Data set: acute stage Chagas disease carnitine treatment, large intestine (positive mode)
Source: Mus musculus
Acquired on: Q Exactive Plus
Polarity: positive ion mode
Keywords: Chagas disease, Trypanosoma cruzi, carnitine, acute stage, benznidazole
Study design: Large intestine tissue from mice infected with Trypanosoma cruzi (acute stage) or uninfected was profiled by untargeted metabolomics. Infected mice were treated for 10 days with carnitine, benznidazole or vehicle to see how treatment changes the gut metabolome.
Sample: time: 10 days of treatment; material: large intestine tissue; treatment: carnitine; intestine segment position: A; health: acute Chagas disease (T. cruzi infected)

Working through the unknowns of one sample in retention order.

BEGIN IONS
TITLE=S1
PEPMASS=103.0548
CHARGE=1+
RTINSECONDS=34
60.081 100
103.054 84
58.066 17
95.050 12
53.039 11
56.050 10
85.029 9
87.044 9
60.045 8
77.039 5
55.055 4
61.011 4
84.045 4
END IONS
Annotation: Tentative composition C8H7+. Possibly formed in the source. Some main peaks are unassigned, so the spectrum may be mixed.

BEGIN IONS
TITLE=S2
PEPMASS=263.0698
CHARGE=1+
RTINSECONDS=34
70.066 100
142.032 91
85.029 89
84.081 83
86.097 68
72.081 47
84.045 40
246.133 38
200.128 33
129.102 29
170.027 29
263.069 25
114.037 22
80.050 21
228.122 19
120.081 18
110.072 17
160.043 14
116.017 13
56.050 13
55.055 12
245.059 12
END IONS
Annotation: C9H15N2O5S+; most likely C9H14N2O5S as [M+H]+. No structure assigned. A better scan would help confirm this. Estimated probability 0.70.
Structure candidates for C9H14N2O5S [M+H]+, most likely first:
O=CCCC(=O)NC(CS)C(=O)NCC(=O)O (in silico): 0.16
something else: 0.84
Peak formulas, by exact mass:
55.055 C4H7+
56.050 C3H6N+
70.066 C4H8N+ loss of C5H7NO5S
72.081 C4H10N+ loss of C5H5NO5S
80.050 C5H6N+ loss of C4H9NO5S
84.045 C4H6NO+ loss of C5H9NO4S
84.081 C5H10N+ loss of C4H5NO5S
85.029 C4H5O2+ loss of C5H10N2O3S
86.097 C5H12N+ loss of C4H3NO5S
114.037 C5H8NS+ loss of C4H7NO5
116.017 C4H6NOS+ loss of C5H9NO4
120.081 C8H10N+ loss of CH5NO5S
129.102 C6H13N2O+ loss of C3H2O4S
142.032 C6H8NOS+ loss of C3H7NO4
160.043 C6H10NO2S+ loss of C3H5NO3
170.027 C7H8NO2S+ loss of C2H7NO3
245.059 C9H13N2O4S+ loss of H2O
263.069 C9H15N2O5S+ (precursor)

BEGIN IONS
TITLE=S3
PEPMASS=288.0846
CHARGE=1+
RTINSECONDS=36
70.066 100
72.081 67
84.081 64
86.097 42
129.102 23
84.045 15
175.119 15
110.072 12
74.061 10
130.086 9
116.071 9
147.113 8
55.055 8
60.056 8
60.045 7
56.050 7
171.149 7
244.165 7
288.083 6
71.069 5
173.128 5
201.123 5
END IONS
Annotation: Low-mass fragments fit 147.113 C6H15N2O2+, 116.071 C5H10NO2+, 110.072 C5H8N3+, 86.097 C5H12N+, 84.081 C5H10N+, 84.045 C4H6NO+, 74.061 C3H8NO+, 72.081 C4H10N+, 70.066 C4H8N+, 60.045 C2H6NO+, 56.050 C3H6N+, 55.055 C4H7+. No confident formula. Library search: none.

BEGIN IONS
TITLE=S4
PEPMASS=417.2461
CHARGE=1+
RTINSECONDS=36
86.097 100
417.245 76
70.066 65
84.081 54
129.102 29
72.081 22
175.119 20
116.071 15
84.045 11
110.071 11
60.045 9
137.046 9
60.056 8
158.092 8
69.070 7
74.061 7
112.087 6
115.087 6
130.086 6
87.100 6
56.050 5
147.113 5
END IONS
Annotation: C17H33N6O6+; most likely C17H32N6O6 as [M+H]+. No structure assigned. Estimated probability 0.99.
Structure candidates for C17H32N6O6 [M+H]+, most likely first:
glutamylisoleucylarginine, CCC(C)C(NC(=O)C(N)CCC(=O)O)C(=O)NC(CCCN=C(N)N)C(=O)O: 0.30
glutamylleucylarginine, CC(C)CC(NC(=O)C(N)CCC(=O)O)C(=O)NC(CCCN=C(N)N)C(=O)O: 0.03
something else: 0.67
Peak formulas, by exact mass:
56.050 C3H6N+
60.045 C2H6NO+
69.070 C5H9+
70.066 C4H8N+
72.081 C4H10N+
74.061 C3H8NO+
84.045 C4H6NO+
84.081 C5H10N+
86.097 C5H12N+
110.071 C5H8N3+
112.087 C5H10N3+
115.087 C5H11N2O+
116.071 C5H10NO2+
129.102 C6H13N2O+
130.086 C6H12NO2+
147.113 C6H15N2O2+
158.092 C6H12N3O2+
175.119 C6H15N4O2+
417.245 C17H33N6O6+ (precursor)

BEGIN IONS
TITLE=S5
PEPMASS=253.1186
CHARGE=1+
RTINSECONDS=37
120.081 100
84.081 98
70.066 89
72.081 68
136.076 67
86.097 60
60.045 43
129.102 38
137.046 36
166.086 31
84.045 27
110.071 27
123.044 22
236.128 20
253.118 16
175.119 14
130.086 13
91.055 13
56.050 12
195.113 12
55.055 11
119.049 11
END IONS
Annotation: Tentatively Ser-phe, NC(CO)C(=O)NC(Cc1ccccc1)C(=O)O or a related isomer (C12H16N2O4, [M+H]+). Estimated probability 0.54.
Peak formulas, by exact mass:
55.055 C4H7+ loss of C8H10N2O4
56.050 C3H6N+ loss of C9H11NO4
60.045 C2H6NO+ loss of C10H11NO3
70.066 C4H8N+ loss of C8H9NO4
72.081 C4H10N+ loss of C8H7NO4
84.045 C4H6NO+ loss of C8H11NO3
84.081 C5H10N+ loss of C7H7NO4
86.097 C5H12N+ loss of C7H5NO4
91.055 C7H7+ loss of C5H10N2O4
119.049 C8H7O+ loss of C4H10N2O3
120.081 C8H10N+ loss of C4H7NO4
123.044 C7H7O2+ loss of C5H10N2O2
129.102 C6H13N2O+ loss of C6H4O3
130.086 C6H12NO2+ loss of C6H5NO2
136.076 C8H10NO+ loss of C4H7NO3
166.086 C9H12NO2+ loss of C3H5NO2
195.113 C10H15N2O2+ loss of C2H2O2
253.118 C12H17N2O4+ (precursor)

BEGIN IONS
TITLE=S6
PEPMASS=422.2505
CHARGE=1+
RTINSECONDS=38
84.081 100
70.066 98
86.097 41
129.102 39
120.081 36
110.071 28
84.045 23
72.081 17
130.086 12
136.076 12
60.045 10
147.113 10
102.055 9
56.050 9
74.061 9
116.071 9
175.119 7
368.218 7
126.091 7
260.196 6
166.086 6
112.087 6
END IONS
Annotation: C18H36N3O8+; most likely C18H35N3O8 as [M+H]+. No structure assigned. Estimated probability 0.86.
Peak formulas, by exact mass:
56.050 C3H6N+
60.045 C2H6NO+
70.066 C4H8N+
72.081 C4H10N+
74.061 C3H8NO+
84.045 C4H6NO+
84.081 C5H10N+
86.097 C5H12N+
102.055 C4H8NO2+
110.071 C5H8N3+
112.087 C5H10N3+
116.071 C5H10NO2+
120.081 C8H10N+
126.091 C7H12NO+
129.102 C6H13N2O+
130.086 C6H12NO2+
136.076 C8H10NO+
147.113 C6H15N2O2+
166.086 C9H12NO2+
260.196 C12H26N3O3+ loss of C6H10O5
368.218 C18H30N3O5+ loss of 3 H2O

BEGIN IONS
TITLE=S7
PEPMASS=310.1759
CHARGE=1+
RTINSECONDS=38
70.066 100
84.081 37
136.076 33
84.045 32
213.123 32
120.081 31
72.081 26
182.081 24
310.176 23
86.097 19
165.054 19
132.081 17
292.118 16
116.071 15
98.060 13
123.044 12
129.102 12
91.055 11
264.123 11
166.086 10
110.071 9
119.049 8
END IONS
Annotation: Tentatively Pro-Pro-Pro, O=C(O)C1CCCN1C(=O)C1CCCN1C(=O)C1CCCN1 or a related isomer (C15H23N3O4, [M+H]+). Class: Polypeptides. Estimated probability 0.67.
Structure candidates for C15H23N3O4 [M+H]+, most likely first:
Pro-Pro-Pro, O=C(O)C1CCCN1C(=O)C1CCCN1C(=O)C1CCCN1: 0.67
something else: 0.33
Peak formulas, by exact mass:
70.066 C4H8N+
72.081 C4H10N+
84.045 C4H6NO+
84.081 C5H10N+
86.097 C5H12N+
91.055 C7H7+
98.060 C5H8NO+
110.071 C5H8N3+
116.071 C5H10NO2+ loss of C10H14N2O2
119.049 C8H7O+ loss of C7H17N3O3
120.081 C8H10N+ loss of C7H14N2O4
123.044 C7H7O2+ loss of C8H17N3O2
129.102 C6H13N2O+ loss of C9H11NO3
132.081 C9H10N+ loss of C6H14N2O4
136.076 C8H10NO+ loss of C7H14N2O3
165.054 C9H9O3+ loss of C6H15N3O
166.086 C9H12NO2+ loss of C6H12N2O2
182.081 C9H12NO3+ loss of C6H12N2O
213.123 C10H17N2O3+ loss of C5H7NO
264.123 C14H18NO4+ loss of CH6N2
310.176 C15H24N3O4+ (precursor)

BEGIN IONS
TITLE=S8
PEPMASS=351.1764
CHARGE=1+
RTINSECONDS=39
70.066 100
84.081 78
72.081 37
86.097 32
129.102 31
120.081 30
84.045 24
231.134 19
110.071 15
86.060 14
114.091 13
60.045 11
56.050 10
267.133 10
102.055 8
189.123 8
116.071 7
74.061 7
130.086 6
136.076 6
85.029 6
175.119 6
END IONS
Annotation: Tentative composition C14H27N2O8+. This ion alone may not settle the call. Estimated probability 0.67.
Peak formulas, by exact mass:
56.050 C3H6N+
60.045 C2H6NO+
70.066 C4H8N+
72.081 C4H10N+
74.061 C3H8NO+
84.045 C4H6NO+
84.081 C5H10N+
85.029 C4H5O2+
86.060 C4H8NO+
86.097 C5H12N+
102.055 C4H8NO2+
114.091 C6H12NO+
116.071 C5H10NO2+
120.081 C8H10N+
129.102 C6H13N2O+
130.086 C6H12NO2+
136.076 C8H10NO+
189.123 C8H17N2O3+ loss of C6H10O5
231.134 C10H19N2O4+ loss of C4H8O4
267.133 C13H19N2O4+ loss of CH8O4

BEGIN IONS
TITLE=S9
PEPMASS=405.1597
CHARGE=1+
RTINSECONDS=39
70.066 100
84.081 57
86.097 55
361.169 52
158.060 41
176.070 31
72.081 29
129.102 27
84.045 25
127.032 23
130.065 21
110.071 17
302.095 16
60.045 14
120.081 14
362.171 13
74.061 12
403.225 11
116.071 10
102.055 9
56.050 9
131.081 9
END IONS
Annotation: Low-mass fragments fit 131.081 C5H11N2O2+, 130.065 C9H8N+, 120.081 C8H10N+, 116.071 C5H10NO2+, 110.071 C5H8N3+, 102.055 C4H8NO2+, 86.097 C5H12N+, 84.081 C5H10N+, 84.045 C4H6NO+, 74.061 C3H8NO+, 72.081 C4H10N+, 70.066 C4H8N+, 60.045 C2H6NO+, 56.050 C3H6N+. Tentative formulas, best first: C19H25N4O4S+ 0.40. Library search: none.

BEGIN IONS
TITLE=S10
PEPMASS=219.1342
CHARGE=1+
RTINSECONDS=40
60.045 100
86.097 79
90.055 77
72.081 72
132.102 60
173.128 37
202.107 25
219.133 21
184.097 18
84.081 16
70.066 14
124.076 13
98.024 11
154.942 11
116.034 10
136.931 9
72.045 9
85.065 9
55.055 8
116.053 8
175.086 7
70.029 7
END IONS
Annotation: Tentatively Serylleucine, CC(C)CC(NC(=O)C(N)CO)C(=O)O or a related isomer (C9H18N2O4, [M+H]+). Estimated probability 0.62.
Structure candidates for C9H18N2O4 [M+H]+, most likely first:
Serylleucine, CC(C)CC(NC(=O)C(N)CO)C(=O)O: 0.19
Ser-Ile, CCC(C)C(NC(=O)C(N)CO)C(=O)O: 0.19
something else: 0.62
Peak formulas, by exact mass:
55.055 C4H7+ loss of C5H12N2O4
60.045 C2H6NO+ loss of C7H13NO3
70.029 C3H4NO+ loss of C6H15NO3
70.066 C4H8N+ loss of C5H11NO4
72.045 C3H6NO+ loss of C6H13NO3
72.081 C4H10N+ loss of C5H9NO4
84.081 C5H10N+ loss of C4H9NO4
85.065 C5H9O+ loss of C4H10N2O3
86.097 C5H12N+ loss of C4H7NO4
90.055 C3H8NO2+ loss of C6H11NO2
98.024 C4H4NO2+ loss of C5H15NO2
116.034 C4H6NO3+ loss of C5H13NO
124.076 C7H10NO+ loss of C2H9NO3
132.102 C6H14NO2+ loss of C3H5NO2
173.128 C8H17N2O2+ loss of CH2O2
184.097 C9H14NO3+ loss of H2O + NH3
202.107 C9H16NO4+ loss of NH3
219.133 C9H19N2O4+ (precursor)

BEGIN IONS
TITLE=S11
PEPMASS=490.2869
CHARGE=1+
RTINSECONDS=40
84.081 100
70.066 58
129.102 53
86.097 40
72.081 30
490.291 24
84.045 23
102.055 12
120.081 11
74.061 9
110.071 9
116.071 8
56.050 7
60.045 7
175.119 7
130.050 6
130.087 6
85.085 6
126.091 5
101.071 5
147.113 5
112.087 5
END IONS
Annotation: C21H40N5O8+; most likely C21H39N5O8 as [M+H]+. No structure assigned. Estimated probability 0.84.
Peak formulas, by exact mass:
56.050 C3H6N+
60.045 C2H6NO+
70.066 C4H8N+
72.081 C4H10N+
74.061 C3H8NO+
84.045 C4H6NO+
84.081 C5H10N+
86.097 C5H12N+
101.071 C4H9N2O+
102.055 C4H8NO2+
110.071 C5H8N3+
112.087 C5H10N3+
116.071 C5H10NO2+
120.081 C8H10N+
126.091 C7H12NO+
129.102 C6H13N2O+
130.050 C5H8NO3+
130.087 C6H12NO2+
147.113 C6H15N2O2+
175.119 C6H15N4O2+
490.291 C21H40N5O8+ (precursor)

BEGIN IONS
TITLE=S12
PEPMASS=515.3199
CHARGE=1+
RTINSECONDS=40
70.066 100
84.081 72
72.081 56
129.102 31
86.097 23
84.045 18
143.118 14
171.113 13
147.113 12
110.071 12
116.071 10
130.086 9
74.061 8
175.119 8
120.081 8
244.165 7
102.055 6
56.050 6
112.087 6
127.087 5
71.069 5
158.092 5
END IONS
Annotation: Tentative composition C23H43N6O7+. Estimated probability 0.68.
Peak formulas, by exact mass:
56.050 C3H6N+
70.066 C4H8N+
72.081 C4H10N+
74.061 C3H8NO+
84.045 C4H6NO+
84.081 C5H10N+
86.097 C5H12N+
102.055 C4H8NO2+
110.071 C5H8N3+
112.087 C5H10N3+
116.071 C5H10NO2+
120.081 C8H10N+
127.087 C6H11N2O+
129.102 C6H13N2O+
130.086 C6H12NO2+
143.118 C7H15N2O+
147.113 C6H15N2O2+
158.092 C6H12N3O2+
171.113 C8H15N2O2+
175.119 C6H15N4O2+
244.165 C11H22N3O3+

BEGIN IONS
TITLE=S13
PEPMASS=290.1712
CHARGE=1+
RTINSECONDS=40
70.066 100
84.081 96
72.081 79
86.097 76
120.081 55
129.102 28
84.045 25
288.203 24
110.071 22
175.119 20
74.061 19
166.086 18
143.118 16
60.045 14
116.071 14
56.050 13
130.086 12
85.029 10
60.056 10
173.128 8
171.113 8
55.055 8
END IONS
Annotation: Tentative composition C12H24N3O5+. Estimated probability 0.69.
Peak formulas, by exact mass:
55.055 C4H7+
56.050 C3H6N+
60.045 C2H6NO+
70.066 C4H8N+
72.081 C4H10N+
74.061 C3H8NO+
84.045 C4H6NO+
84.081 C5H10N+
85.029 C4H5O2+
86.097 C5H12N+
110.071 C5H8N3+ loss of C7H16O5
116.071 C5H10NO2+ loss of C7H14N2O3
120.081 C8H10N+ loss of C4H14N2O5
129.102 C6H13N2O+ loss of C6H11NO4
130.086 C6H12NO2+ loss of C6H12N2O3
143.118 C7H15N2O+ loss of C5H9NO4
166.086 C9H12NO2+ loss of C3H12N2O3
171.113 C8H15N2O2+ loss of C4H9NO3
173.128 C8H17N2O2+ loss of C4H7NO3

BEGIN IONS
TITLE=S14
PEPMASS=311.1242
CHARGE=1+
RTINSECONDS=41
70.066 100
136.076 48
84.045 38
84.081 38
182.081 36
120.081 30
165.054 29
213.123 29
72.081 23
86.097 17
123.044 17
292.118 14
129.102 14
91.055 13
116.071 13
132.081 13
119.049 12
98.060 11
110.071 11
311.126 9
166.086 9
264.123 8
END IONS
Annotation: Likely alpha-Glutamyl-Tyrosine, NC(CCC(=O)O)C(=O)NC(Cc1ccc(O)cc1)C(=O)O or a close isomer (C14H18N2O6, [M+H]+). Estimated probability 0.71.
Structure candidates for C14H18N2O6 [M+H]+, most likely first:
Glutamyltyrosine, NC(CCC(=O)NC(Cc1ccc(O)cc1)C(=O)O)C(=O)O: 0.25
alpha-Glutamyl-Tyrosine, NC(CCC(=O)O)C(=O)NC(Cc1ccc(O)cc1)C(=O)O: 0.06
something else: 0.69
Peak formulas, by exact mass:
70.066 C4H8N+
72.081 C4H10N+
84.045 C4H6NO+
84.081 C5H10N+
86.097 C5H12N+
91.055 C7H7+
98.060 C5H8NO+
116.071 C5H10NO2+ loss of C9H9NO4
119.049 C8H7O+ loss of C6H12N2O5
120.081 C8H10N+ loss of C6H9NO6
123.044 C7H7O2+ loss of C7H12N2O4
129.102 C6H13N2O+ loss of C8H6O5
132.081 C9H10N+ loss of C5H9NO6
136.076 C8H10NO+ loss of C6H9NO5
165.054 C9H9O3+ loss of C5H10N2O3
166.086 C9H12NO2+ loss of C5H7NO4
182.081 C9H12NO3+ loss of C5H7NO3
213.123 C10H17N2O3+ loss of C4H2O3
311.126 C14H19N2O6+ (precursor)

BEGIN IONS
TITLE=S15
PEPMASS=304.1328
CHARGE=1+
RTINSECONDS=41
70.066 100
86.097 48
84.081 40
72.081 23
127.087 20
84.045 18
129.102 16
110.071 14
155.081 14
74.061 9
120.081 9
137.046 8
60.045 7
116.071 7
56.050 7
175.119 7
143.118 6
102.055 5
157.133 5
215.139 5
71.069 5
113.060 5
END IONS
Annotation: Tentative formulas, best first: C12H22N3O4S+ 0.51; C20H18NO2+ 0.44. If right, neutral C12H21N3O4S, [M+H]+. Assuming C12H22N3O4S+: fragments: 215.139 C10H19N2O3+, 157.133 C8H17N2O+, 155.081 C7H11N2O2+, 143.118 C7H15N2O+, 129.102 C6H13N2O+, 127.087 C6H11N2O+, 120.081 C8H10N+, 116.071 C5H10NO2+, 113.060 C6H9O2+, 110.071 C5H8N3+, 102.055 C4H8NO2+, 86.097 C5H12N+, 84.081 C5H10N+, 84.045 C4H6NO+, 74.061 C3H8NO+, 72.081 C4H10N+, 70.066 C4H8N+, 60.045 C2H6NO+, 56.050 C3H6N+. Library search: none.

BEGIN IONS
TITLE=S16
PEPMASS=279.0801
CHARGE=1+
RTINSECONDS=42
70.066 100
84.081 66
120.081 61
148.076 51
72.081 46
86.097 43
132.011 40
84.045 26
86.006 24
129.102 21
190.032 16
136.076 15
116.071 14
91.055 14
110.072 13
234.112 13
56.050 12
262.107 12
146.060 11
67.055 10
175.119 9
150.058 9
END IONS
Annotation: [M+H]+ of C13H14N2O3S; best candidate, uncertain: O=C(O)C1CSC(Cc2c[nH]c3ccc(O)cc23)N1. A better scan would help confirm this. Estimated probability 0.58.
Structure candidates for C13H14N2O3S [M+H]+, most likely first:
O=C(O)C1CSC(Cc2c[nH]c3ccc(O)cc23)N1: 0.58
something else: 0.42
Peak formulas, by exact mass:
56.050 C3H6N+
67.055 C5H7+
70.066 C4H8N+
72.081 C4H10N+
84.045 C4H6NO+ loss of C9H9NO2S
84.081 C5H10N+ loss of C8H5NO3S
86.006 C3H4NS+ loss of C10H11NO3
91.055 C7H7+ loss of C6H8N2O3S
116.071 C5H10NO2+ loss of C8H5NOS
120.081 C8H10N+ loss of C5H5NO3S
132.011 C4H6NO2S+ loss of C9H9NO
136.076 C8H10NO+ loss of C5H5NO2S
146.060 C9H8NO+ loss of C4H7NO2S
148.076 C9H10NO+ loss of C4H5NO2S
190.032 C10H8NOS+ loss of C3H7NO2

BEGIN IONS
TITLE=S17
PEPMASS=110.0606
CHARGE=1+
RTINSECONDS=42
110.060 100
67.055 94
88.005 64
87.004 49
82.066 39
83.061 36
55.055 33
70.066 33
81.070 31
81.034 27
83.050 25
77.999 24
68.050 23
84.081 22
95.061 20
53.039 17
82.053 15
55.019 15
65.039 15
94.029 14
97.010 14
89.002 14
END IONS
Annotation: Tentative composition C6H8NO+. A better scan would help confirm this. Estimated probability 0.81.
Peak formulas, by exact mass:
53.039 C4H5+ loss of C2H3NO
55.019 C3H3O+ loss of C3H5N
55.055 C4H7+ loss of C2HNO
65.039 C5H5+ loss of CH3NO
67.055 C5H7+ loss of HNCO
68.050 C4H6N+ loss of C2H2O
81.034 C5H5O+ loss of CH3N
82.066 C5H8N+ loss of CO
83.050 C5H7O+ loss of HCN
94.029 C5H4NO+ loss of CH4
110.060 C6H8NO+ (precursor)

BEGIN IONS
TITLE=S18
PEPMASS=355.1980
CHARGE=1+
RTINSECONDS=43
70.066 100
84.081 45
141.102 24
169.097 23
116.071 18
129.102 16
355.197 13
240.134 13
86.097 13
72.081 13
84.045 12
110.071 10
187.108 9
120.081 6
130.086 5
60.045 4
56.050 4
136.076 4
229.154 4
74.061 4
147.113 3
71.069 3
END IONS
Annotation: Tentatively CC(N)C(=O)N1CCCC1C(=O)NC(C)C(=O)N1CCCC1C(=O)O or a related isomer (C16H26N4O5, [M+H]+). Estimated probability 0.56.
Structure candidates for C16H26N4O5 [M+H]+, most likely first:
CC(N)C(=O)N1CCCC1C(=O)NC(C)C(=O)N1CCCC1C(=O)O: 0.56
something else: 0.44
Peak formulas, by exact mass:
56.050 C3H6N+
60.045 C2H6NO+
70.066 C4H8N+
72.081 C4H10N+
84.045 C4H6NO+
84.081 C5H10N+
86.097 C5H12N+
110.071 C5H8N3+
116.071 C5H10NO2+
120.081 C8H10N+
129.102 C6H13N2O+
130.086 C6H12NO2+
136.076 C8H10NO+
141.102 C7H13N2O+
169.097 C8H13N2O2+ loss of C8H14N2O3
187.108 C8H15N2O3+ loss of C8H12N2O2
229.154 C11H21N2O3+ loss of C5H6N2O2
240.134 C11H18N3O3+ loss of C5H9NO2
355.197 C16H27N4O5+ (precursor)

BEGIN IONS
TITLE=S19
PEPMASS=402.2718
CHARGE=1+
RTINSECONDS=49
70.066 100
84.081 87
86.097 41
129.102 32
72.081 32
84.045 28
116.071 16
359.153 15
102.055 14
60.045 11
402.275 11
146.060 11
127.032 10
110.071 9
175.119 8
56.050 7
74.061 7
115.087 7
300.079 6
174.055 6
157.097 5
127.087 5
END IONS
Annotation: Low-mass fragments fit 116.071 C5H10NO2+, 115.087 C5H11N2O+, 110.071 C5H8N3+, 102.055 C4H8NO2+, 86.097 C5H12N+, 84.081 C5H10N+, 84.045 C4H6NO+, 74.061 C3H8NO+, 72.081 C4H10N+, 70.066 C4H8N+, 60.045 C2H6NO+, 56.050 C3H6N+. Tentative formulas, best first: C18H36N5O5+ 0.19. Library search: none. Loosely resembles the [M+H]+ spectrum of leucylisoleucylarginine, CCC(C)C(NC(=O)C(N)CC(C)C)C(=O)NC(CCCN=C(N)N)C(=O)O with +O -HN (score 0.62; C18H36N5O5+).

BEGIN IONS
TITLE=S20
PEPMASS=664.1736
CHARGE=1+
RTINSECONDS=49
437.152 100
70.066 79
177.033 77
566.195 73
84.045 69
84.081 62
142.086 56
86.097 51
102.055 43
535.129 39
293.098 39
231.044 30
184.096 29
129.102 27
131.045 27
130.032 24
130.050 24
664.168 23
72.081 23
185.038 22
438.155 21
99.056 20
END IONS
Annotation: Low-mass fragments fit 130.050 C5H8NO3+, 102.055 C4H8NO2+, 99.056 C4H7N2O+, 86.097 C5H12N+, 84.081 C5H10N+, 84.045 C4H6NO+, 72.081 C4H10N+, 70.066 C4H8N+. No confident formula. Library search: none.

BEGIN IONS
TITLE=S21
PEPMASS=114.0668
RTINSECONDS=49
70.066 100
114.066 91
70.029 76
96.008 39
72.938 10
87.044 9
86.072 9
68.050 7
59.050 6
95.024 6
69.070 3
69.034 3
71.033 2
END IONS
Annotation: Tentative composition C4H8N3O+.

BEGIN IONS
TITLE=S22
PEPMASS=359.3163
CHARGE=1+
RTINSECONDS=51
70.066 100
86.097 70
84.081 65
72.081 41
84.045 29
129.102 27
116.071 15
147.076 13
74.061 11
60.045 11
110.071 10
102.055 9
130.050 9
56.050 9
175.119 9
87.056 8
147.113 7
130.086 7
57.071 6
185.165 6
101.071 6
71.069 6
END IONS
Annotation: Low-mass fragments fit 147.113 C6H15N2O2+, 147.076 C5H11N2O3+, 130.050 C5H8NO3+, 116.071 C5H10NO2+, 110.071 C5H8N3+, 102.055 C4H8NO2+, 101.071 C4H9N2O+, 87.056 C3H7N2O+, 86.097 C5H12N+, 84.081 C5H10N+, 84.045 C4H6NO+, 74.061 C3H8NO+, 72.081 C4H10N+, 70.066 C4H8N+, 60.045 C2H6NO+, 57.071 C4H9+, 56.050 C3H6N+. No confident formula. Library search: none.
